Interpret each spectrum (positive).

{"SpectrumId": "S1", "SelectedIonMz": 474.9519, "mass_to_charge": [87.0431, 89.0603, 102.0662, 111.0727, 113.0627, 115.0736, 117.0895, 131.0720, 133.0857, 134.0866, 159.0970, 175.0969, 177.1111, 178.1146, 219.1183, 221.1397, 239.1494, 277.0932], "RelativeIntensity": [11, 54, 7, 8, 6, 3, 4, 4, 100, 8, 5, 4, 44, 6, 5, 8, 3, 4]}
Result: Low-mass fragments fit 102.0662 C3H8N3O+, 89.0603 C4H9O2+. Often a marker: 89.0603 (polyethylene glycol unit); isomers are possible. Eluted at 186 s.

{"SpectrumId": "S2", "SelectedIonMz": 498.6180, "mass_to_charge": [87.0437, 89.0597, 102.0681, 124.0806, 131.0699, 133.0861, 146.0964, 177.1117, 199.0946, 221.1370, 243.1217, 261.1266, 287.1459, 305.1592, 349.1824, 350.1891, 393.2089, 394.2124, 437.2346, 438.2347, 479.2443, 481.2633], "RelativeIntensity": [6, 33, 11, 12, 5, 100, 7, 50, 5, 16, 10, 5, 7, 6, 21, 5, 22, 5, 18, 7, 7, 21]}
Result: Low-mass fragments fit 146.0964 C10H12N+, 133.0861 C6H13O3+, 89.0597 C4H9O2+, 87.0437 C4H7O2+. Often a marker: 133.0861 (polyethylene glycol unit), 89.0597 (polyethylene glycol unit); isomers are possible. Eluted at 188 s.

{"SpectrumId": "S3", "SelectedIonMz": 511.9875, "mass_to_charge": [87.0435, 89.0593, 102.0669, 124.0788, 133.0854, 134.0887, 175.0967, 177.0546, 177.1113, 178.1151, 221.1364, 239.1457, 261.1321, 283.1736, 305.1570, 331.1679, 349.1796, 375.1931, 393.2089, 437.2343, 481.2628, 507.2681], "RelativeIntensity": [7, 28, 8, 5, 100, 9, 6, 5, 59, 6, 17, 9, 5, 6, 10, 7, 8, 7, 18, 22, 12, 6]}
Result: Low-mass fragments fit 89.0593 C4H9O2+, 87.0435 C4H7O2+. Often a marker: 89.0593 (polyethylene glycol unit); isomers are possible. Eluted at 192 s.

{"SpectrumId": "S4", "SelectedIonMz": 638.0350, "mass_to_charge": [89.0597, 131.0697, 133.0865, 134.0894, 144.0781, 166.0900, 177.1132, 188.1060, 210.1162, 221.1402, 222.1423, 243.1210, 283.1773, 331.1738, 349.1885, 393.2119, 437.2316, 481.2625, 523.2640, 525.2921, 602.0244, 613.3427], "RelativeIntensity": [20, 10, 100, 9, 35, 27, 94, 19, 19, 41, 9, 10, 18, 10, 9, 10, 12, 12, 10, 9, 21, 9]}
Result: Low-mass fragments fit 133.0865 C6H13O3+, 89.0597 C4H9O2+. Often a marker: 133.0865 (polyethylene glycol unit), 89.0597 (polyethylene glycol unit); isomers are possible. Eluted at 207 s.

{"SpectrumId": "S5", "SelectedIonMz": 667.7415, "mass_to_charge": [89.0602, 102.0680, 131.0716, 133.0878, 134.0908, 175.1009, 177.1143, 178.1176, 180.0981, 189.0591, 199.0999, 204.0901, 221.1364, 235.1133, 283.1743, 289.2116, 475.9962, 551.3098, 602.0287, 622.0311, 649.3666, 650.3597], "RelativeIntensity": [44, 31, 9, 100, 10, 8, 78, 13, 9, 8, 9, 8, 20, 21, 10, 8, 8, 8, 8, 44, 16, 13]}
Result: Low-mass fragments fit 89.0602 C4H9O2+. Often a marker: 89.0602 (polyethylene glycol unit); isomers are possible. Eluted at 212 s.

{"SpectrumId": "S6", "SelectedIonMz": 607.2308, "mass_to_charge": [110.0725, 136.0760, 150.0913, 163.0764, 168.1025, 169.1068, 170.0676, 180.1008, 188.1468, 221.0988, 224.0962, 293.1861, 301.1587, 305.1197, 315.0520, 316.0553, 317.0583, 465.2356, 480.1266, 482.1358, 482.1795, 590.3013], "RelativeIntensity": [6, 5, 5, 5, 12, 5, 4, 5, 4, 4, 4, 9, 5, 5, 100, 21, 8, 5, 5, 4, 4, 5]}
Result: Low-mass fragments fit 168.1025 C9H14NO2+, 136.0760 C8H10NO+. Eluted at 229 s.

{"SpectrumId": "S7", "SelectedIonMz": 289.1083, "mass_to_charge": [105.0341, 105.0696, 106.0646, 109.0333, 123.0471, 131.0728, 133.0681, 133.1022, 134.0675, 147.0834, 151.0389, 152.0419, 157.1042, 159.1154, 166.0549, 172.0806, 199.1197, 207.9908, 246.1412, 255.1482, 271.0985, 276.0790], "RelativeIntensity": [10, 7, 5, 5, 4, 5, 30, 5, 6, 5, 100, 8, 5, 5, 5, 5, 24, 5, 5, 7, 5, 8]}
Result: Best ion formula, uncertain: C16H17O5+. (p = 0.82). Eluted at 238 s.
Peaks: 151.0389: C8H7O3+ | 133.1022: C10H13+ | 105.0696: C8H9+ | 105.0341: C7H5O+

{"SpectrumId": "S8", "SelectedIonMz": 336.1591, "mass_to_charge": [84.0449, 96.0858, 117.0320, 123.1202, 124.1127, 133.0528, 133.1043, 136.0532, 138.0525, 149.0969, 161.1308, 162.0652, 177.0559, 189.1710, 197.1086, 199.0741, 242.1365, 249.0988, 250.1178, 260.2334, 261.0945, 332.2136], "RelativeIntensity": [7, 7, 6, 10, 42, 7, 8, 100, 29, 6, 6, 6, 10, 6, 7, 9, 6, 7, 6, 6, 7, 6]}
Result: Low-mass fragments fit 149.0969 C10H13O+, 124.1127 C8H14N+, 84.0449 C4H6NO+. Eluted at 319 s.

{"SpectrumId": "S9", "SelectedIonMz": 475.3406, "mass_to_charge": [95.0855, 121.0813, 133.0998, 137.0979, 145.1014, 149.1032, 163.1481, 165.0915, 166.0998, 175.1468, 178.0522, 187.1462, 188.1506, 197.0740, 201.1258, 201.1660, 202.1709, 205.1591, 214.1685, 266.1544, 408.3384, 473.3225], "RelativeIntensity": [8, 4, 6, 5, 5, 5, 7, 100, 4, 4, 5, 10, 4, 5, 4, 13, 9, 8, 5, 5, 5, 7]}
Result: Best ion formula, uncertain: C29H47O5+. This scan alone may not settle the call. (p = 0.75). Eluted at 341 s.
Peaks: 205.1591: C14H21O+ | 165.0915: C10H13O2+ | 163.1481: C12H19+ | 145.1014: C11H13+ | 95.0855: C7H11+

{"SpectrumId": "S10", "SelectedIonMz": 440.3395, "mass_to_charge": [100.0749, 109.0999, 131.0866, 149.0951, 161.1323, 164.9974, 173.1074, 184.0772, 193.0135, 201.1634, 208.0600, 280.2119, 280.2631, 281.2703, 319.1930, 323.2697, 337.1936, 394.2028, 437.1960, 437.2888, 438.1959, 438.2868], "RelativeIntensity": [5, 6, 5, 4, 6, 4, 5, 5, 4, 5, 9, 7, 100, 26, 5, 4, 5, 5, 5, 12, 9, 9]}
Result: Best ion formula, uncertain: C25H46NO5+. (p = 0.56). Eluted at 341 s.
Peaks: 280.2631: C18H34NO+ | 280.2119: C13H30NO5+ | 201.1634: C15H21+ | 161.1323: C12H17+ | 100.0749: C5H10NO+

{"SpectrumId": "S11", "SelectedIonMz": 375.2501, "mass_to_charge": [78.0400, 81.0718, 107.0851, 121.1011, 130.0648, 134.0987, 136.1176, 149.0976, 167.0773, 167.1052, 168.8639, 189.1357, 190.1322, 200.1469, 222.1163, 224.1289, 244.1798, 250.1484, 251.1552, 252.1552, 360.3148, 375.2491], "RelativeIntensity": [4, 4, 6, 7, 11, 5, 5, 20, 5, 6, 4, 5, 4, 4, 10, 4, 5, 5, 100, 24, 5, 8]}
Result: Best ion formula, uncertain: C21H36NaO4+. This ion alone may not settle the call. Some main peaks are unassigned, so the spectrum may be mixed. Eluted at 391 s.

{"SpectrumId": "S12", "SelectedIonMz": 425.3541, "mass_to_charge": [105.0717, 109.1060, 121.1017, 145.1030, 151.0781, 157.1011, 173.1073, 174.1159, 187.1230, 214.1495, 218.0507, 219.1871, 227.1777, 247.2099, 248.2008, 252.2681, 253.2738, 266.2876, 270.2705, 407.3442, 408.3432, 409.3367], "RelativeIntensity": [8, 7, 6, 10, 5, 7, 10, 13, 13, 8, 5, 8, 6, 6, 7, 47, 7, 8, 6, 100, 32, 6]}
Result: Best ion formula, uncertain: C28H45N2O+. (p = 0.54). Eluted at 403 s.
Peaks: 407.3442: C28H43N2+ (H2O lost) | 252.2681: C17H34N+ | 248.2008: C16H26NO+ | 187.1230: C12H15N2+ | 174.1159: C11H14N2+• | 173.1073: C11H13N2+ | 157.1011: C12H13+ | 121.1017: C9H13+

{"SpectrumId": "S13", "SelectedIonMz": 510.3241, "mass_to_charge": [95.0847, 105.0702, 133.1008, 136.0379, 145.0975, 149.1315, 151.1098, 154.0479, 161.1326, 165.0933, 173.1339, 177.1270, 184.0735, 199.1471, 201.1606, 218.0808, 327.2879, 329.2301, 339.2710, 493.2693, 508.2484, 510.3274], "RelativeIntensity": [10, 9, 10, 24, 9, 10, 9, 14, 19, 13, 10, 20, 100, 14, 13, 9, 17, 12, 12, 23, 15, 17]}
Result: Low-mass fragments fit 161.1326 C12H17+, 133.1008 C10H13+, 105.0702 C8H9+, 95.0847 C7H11+. Eluted at 441 s.

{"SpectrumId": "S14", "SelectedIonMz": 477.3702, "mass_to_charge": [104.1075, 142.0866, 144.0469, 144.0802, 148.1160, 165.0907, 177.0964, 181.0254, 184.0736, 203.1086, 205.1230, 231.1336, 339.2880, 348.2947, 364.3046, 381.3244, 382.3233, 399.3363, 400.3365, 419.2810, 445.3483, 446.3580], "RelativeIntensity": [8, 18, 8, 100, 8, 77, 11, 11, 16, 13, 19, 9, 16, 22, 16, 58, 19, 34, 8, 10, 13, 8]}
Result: Best ion formula, uncertain: C28H49N2O4+. (p = 0.52). Eluted at 453 s.
Peaks: 399.3363: C26H43N2O+ (C2H6O3 lost) | 382.3233: C27H42O+• | 339.2880: C21H39O3+ | 231.1336: C10H19N2O4+ | 205.1230: C13H17O2+ | 184.0736: C9H12O4+• | 181.0254: C7H5N2O4+ | 165.0907: C10H13O2+ | 144.0802: C10H10N+ | 142.0866: C7H12NO2+ | 104.1075: C5H14NO+

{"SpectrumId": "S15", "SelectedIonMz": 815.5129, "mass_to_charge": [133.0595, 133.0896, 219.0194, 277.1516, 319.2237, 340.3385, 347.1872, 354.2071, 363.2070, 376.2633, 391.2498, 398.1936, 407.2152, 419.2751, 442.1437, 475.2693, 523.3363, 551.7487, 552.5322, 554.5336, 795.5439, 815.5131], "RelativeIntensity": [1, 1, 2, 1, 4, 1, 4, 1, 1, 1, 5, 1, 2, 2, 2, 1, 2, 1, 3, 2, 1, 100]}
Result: No annotation. Eluted at 501 s.

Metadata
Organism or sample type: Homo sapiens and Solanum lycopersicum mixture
Mass spectrometer: maXis
Study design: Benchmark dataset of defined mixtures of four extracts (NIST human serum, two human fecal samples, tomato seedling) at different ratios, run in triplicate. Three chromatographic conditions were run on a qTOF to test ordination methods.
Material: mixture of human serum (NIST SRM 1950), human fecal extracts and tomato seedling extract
Serum percent: 25
Extract: 70/30 methanol/water, SPE Oasis HLB
Dataset: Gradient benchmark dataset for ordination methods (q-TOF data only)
